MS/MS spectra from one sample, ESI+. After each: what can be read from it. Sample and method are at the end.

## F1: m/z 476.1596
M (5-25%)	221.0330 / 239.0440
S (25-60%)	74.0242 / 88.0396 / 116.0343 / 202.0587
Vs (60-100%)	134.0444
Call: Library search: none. Formula: undetermined. Small ions: 116.0343 C4H6NO3+, 88.0396 C3H6NO2+, 74.0242 C2H4NO2+. RT 106 s.

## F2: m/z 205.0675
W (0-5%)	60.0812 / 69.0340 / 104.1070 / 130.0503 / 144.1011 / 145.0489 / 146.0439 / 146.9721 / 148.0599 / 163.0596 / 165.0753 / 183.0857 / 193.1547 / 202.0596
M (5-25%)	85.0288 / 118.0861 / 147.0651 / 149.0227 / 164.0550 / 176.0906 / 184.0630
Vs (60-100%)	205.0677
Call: Ion formula C6H14NaO6+; adduct and structure open. A better scan would help confirm this. RT 106 s.

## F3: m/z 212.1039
M (5-25%)	60.0814 [C3H10N+ protonated trimethylamine] / 153.0307 [C4H10O4P+ (loss of C3H9N)] / 184.0729 [C5H15NO4P+ phosphocholine head group]
S (25-60%)	86.0968 [C5H12N+ (loss of C2H7O4P)]
Vs (60-100%)	124.9996 [C2H6O4P+ (loss of C5H13N)] / 212.1040 [C7H19NO4P+ (precursor)]
Call: [M]+ of C7H19NO4P, probably 2-[ethoxy(hydroxy)phosphoryl]oxyethyl-trimethylazanium, CCOP(=O)(O)OCC[N+](C)(C)C. RT 107 s.
Structure candidates for C7H19NO4P [M]+, most likely first: 2-[ethoxy(hydroxy)phosphoryl]oxyethyl-trimethylazanium, CCOP(=O)(O)OCC[N+](C)(C)C (0.79); something else (0.21)

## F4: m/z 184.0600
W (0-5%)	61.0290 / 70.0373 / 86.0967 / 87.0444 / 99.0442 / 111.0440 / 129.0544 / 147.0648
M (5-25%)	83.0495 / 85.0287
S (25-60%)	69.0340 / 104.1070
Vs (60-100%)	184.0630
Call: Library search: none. Formula: undetermined. Small ions: 111.0440 C6H7O2+, 99.0442 C5H7O2+, 87.0444 C4H7O2+, 85.0287 C4H5O2+, 83.0495 C5H7O+, 69.0340 C4H5O+. RT 112 s.

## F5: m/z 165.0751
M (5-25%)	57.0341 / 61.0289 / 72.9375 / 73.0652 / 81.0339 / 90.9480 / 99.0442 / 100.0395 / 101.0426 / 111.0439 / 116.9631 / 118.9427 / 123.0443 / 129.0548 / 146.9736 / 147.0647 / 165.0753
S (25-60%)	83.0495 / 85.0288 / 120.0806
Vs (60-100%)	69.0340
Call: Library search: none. Formula: undetermined. Precursor loses H2O to 147.0647, 2 H2O to 129.0548, 3 H2O to 111.0439. Small ions: 100.0395 C4H6NO2+, 99.0442 C5H7O2+, 73.0652 C4H9O+, 61.0289 C2H5O2+, 57.0341 C3H5O+. RT 112 s.

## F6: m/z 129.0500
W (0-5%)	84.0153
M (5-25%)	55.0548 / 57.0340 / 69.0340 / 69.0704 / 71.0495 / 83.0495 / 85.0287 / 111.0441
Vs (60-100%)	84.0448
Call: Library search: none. Formula: undetermined. Small ions: 69.0704 C5H9+, 55.0548 C4H7+. RT 106 s.

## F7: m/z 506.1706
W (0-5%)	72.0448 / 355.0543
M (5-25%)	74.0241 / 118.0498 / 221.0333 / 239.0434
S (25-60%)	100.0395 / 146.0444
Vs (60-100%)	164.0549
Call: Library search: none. Formula: undetermined. Small ions: 118.0498 C4H8NO3+, 100.0395 C4H6NO2+, 74.0241 C2H4NO2+. RT 112 s.

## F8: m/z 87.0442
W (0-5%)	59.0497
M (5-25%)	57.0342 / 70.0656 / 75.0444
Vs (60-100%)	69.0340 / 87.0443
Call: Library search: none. Formula: undetermined. Precursor loses H2O to 69.0340, CH2O to 57.0342. Small ions: 69.0340 C4H5O+, 57.0342 C3H5O+. RT 111 s.

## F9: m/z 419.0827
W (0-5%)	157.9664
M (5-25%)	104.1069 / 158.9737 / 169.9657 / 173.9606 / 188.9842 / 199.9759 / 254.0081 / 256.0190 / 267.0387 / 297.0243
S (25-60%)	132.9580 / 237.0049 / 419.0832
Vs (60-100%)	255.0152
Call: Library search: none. Formula candidates: C18H19N4O4S2+ 0.26. Small ions: 104.1069 C5H14NO+. RT 110 s.

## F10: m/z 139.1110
W (0-5%)	57.0342 [C3H5O+ (loss of C6H10)] / 91.0546 [C7H7+ (loss of C2H8O)] / 103.0065 / 111.0199 / 121.0397
M (5-25%)	79.0546 [C6H7+ (loss of C3H8O)] / 81.0704 [C6H9+ (loss of C3H6O)] / 95.0491 [C6H7O+ (loss of C3H8)] / 95.0858 [C7H11+ (loss of C2H4O)] / 121.0277
S (25-60%)	56.9655 / 69.0704 [C5H9+ (loss of C4H6O)] / 84.9600 / 93.0702 [C7H9+ (loss of C2H6O)] / 97.0650 [C6H9O+ (loss of C3H6)] / 105.0548 / 121.1010 [C9H13+ (loss of H2O)]
Vs (60-100%)	69.0341 [C4H5O+ (loss of C5H10)] / 74.0970 / 83.0496 [C5H7O+ (loss of C4H8)] / 87.0445 / 139.1115 [C9H15O+ (precursor)]
Call: Ion formula C9H15O+; adduct and structure open. RT 109 s.

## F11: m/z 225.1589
W (0-5%)	91.0393 / 163.0595
M (5-25%)	55.0547 [C4H7+ (loss of C8H14N2O2)] / 61.0289 [C2H5O2+ (loss of C10H16N2)] / 69.0338 [C4H5O+ (loss of C8H16N2O)] / 73.0651 [C4H9O+ (loss of C8H12N2O)] / 83.0496 [C5H7O+ (loss of C7H14N2O)] / 84.0811 [C5H10N+ (loss of C7H11NO2)] / 85.0288 [C4H5O2+ (loss of C8H16N2)] / 96.0808 [C6H10N+ (loss of C6H11NO2)] / 97.0284 [C5H5O2+ (loss of C7H16N2)] / 108.0806 [C7H10N+ (loss of C5H11NO2)] / 124.0757 [C7H10NO+ (loss of C5H11NO)] / 126.0912 [C7H12NO+ (loss of C5H9NO)] / 127.0387 / 145.0493 / 149.0229 / 150.0265 / 151.0279
S (25-60%)	144.1016 [C7H14NO2+ (loss of C5H7N)]
Vs (60-100%)	100.0759 [C5H10NO+ (loss of C7H11NO)] / 225.1592 [C12H21N2O2+ (precursor)]
Call: Ion C12H21N2O2+, likely [M+H]+ of C12H20N2O2; structure open. RT 107 s.

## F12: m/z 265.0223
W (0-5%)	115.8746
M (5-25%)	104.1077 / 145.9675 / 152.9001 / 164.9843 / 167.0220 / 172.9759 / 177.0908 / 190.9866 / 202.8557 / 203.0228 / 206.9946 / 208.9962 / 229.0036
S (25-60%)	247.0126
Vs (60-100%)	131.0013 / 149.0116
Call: Reads as metal adduct ion. RT 114 s.

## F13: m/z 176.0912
W (0-5%)	56.0502 [C3H6N+ (loss of C4H8O4)] / 159.0651 [C7H11O4+ (loss of NH3)]
M (5-25%)	85.0289 [C4H5O2+ (loss of C3H9NO2)] / 131.0339 [C5H7O4+ (loss of C2H7N)] / 176.0913 [C7H14NO4+ (precursor)]
S (25-60%)	130.0497 [C5H8NO3+ (loss of C2H6O)] / 130.0861 [C6H12NO2+ (loss of CH2O2)] / 149.0230
Vs (60-100%)	84.0448 [C4H6NO+ (loss of C3H8O3)]
Call: [M+H]+ of C7H13NO4, probably Poly(gamma-ethyl L-glutamate), CCOC(=O)CCC(N)C(=O)O. Class: Carboxylic acids and derivatives. RT 107 s.
Structure candidates for C7H13NO4 [M+H]+, most likely first: Poly(gamma-ethyl L-glutamate), CCOC(=O)CCC(N)C(=O)O (0.76); something else (0.24)

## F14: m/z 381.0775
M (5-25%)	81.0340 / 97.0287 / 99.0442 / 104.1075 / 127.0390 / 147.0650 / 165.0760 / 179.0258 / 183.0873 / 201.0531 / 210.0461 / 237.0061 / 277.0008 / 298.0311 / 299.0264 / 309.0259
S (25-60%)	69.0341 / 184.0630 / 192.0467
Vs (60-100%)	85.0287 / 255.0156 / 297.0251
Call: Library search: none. Formula: undetermined. Small ions: 127.0390 C6H7O3+, 104.1075 C5H14NO+, 99.0442 C5H7O2+, 97.0287 C5H5O2+, 85.0287 C4H5O2+, 81.0340 C5H5O+, 69.0341 C4H5O+. RT 113 s.

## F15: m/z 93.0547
M (5-25%)	56.9654 / 75.0445 [C3H7O2+ (loss of H2O)] / 84.0154
Vs (60-100%)	57.0341 [C3H5O+ (loss of 2 H2O)]
Call: Tentatively Glycerol, OCC(O)CO (C3H8O3, [M+H]+). Class: Organooxygen compounds. A better scan would help confirm this. RT 114 s.
Structure candidates for C3H8O3 [M+H]+, most likely first: Glycerol, OCC(O)CO (0.58); propane-1,1,2-triol, CC(O)C(O)O (0.07); propane-1,2,2-triol, CC(O)(O)CO (0.03); something else (0.32)

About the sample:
The study covers: Bacteria, Fungi
Mass spectrometer: Q Exactive Plus
Preparation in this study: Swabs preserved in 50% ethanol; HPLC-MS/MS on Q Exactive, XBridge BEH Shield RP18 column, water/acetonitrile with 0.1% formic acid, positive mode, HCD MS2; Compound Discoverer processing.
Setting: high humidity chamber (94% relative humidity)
Material: building material coupon swab
Project: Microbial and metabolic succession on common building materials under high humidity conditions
